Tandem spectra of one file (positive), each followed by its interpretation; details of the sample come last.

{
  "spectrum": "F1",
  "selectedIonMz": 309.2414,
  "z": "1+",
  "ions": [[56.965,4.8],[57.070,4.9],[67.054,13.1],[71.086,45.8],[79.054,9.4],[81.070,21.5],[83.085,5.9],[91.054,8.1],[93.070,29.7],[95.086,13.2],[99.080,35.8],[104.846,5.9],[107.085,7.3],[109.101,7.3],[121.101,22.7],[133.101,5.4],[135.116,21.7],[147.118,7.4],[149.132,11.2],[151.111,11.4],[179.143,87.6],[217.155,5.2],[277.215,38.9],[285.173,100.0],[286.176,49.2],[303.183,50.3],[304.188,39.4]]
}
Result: Precursor loses CH4O to 277.215. Composition C19H33O3+; not identified further. This scan alone may not settle the call. Retention 450 s.

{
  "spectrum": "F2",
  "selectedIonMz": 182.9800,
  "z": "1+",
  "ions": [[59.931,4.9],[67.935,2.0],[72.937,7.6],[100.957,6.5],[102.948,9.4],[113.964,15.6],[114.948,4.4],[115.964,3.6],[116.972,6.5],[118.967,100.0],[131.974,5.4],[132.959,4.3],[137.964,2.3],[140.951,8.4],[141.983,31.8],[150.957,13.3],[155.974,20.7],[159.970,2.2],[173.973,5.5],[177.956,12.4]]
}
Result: Reads as inorganic or metal-containing ion. Retention 450 s.

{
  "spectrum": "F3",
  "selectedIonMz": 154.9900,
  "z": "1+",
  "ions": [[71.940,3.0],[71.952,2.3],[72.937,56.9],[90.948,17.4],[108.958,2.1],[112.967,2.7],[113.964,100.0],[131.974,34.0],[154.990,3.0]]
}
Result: Reads as inorganic or metal-containing ion. Retention 452 s.

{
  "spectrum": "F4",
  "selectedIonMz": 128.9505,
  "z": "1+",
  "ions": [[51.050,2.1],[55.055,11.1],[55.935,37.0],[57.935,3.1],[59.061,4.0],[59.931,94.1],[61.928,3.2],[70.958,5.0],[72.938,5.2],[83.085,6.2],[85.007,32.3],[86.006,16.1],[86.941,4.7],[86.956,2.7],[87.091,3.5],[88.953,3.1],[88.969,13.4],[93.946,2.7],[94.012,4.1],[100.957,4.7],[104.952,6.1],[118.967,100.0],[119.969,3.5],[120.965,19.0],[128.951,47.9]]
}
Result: Reads as inorganic or metal-containing ion. Retention 448 s.

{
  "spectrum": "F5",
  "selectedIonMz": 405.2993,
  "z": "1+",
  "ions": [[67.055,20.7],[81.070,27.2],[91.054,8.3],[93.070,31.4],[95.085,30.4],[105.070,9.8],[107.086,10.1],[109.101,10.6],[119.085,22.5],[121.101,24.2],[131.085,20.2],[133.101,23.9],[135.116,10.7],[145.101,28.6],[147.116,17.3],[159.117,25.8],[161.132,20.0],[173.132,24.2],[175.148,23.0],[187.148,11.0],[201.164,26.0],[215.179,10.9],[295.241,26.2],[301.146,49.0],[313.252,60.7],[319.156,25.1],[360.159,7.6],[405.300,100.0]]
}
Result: Likely formula C25H40O4 ([M+H]+, ion C25H41O4+). Class: Glycerolipids. Retention 452 s.

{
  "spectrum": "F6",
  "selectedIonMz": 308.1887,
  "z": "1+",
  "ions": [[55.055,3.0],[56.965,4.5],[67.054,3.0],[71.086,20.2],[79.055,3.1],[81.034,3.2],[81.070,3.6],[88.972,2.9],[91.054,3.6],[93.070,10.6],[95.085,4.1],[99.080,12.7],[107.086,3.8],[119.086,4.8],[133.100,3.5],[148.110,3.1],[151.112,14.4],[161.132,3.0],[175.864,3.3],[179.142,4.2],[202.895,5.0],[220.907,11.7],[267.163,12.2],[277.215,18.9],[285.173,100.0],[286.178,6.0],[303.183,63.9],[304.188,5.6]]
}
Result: Low-mass fragments fit 99.080 C6H11O+, 93.070 C7H9+, 71.086 C5H11+. Formula: undetermined. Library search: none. Retention 452 s.

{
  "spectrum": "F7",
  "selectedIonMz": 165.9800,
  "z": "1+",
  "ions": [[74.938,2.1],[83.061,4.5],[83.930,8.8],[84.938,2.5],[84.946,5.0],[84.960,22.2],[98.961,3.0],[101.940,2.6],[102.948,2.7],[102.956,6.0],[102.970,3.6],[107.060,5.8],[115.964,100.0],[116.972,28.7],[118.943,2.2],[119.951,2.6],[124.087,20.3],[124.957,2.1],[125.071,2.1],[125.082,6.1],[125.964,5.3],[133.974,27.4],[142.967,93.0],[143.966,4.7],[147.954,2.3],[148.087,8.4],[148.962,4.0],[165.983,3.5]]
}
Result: Reads as inorganic or metal-containing ion. Retention 452 s.

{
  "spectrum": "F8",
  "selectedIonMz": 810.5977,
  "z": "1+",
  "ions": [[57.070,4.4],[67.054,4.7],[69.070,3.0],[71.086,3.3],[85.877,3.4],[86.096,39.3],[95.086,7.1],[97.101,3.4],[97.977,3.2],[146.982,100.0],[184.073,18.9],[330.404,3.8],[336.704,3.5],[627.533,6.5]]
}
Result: Best ion formula, uncertain: C46H85NO8P+. This scan alone may not settle the call. Much of the strong signal is not assigned to this ion. Retention 450 s.

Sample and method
Organism: Mus musculus
MS platform: Q Exactive
Preparation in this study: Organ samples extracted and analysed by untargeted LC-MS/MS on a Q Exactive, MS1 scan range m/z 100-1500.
Sex: female
Study: ABX 3D Mouse Plates 22-28
Keywords: 3DMouse
